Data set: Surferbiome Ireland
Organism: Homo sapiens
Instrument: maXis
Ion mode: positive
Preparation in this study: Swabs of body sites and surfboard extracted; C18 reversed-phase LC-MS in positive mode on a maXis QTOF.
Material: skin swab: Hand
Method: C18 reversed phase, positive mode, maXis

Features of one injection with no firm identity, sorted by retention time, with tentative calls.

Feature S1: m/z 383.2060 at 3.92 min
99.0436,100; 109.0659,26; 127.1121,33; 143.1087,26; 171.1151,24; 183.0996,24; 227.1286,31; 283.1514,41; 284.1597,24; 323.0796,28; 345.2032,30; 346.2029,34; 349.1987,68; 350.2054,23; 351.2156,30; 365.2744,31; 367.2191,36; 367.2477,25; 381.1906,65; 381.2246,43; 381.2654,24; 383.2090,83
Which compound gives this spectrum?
Fragments with one fitting formula: 127.1121 C8H15O+. No confident formula. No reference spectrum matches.

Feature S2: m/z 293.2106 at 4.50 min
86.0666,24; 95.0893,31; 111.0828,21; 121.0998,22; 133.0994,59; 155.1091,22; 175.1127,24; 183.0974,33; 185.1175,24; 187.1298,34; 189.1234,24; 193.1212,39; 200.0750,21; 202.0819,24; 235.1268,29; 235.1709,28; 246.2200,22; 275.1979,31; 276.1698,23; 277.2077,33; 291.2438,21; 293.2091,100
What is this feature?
The ion is C18H29O3+. A better scan would help confirm this. Much of the strong signal is not assigned to this ion.

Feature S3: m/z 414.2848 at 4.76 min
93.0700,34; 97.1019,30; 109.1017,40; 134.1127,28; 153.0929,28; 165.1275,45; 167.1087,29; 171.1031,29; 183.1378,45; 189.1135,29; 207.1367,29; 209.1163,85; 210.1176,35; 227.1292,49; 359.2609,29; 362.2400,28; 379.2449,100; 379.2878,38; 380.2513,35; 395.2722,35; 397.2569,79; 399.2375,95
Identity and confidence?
Ion formula probably C22H40NO6+.
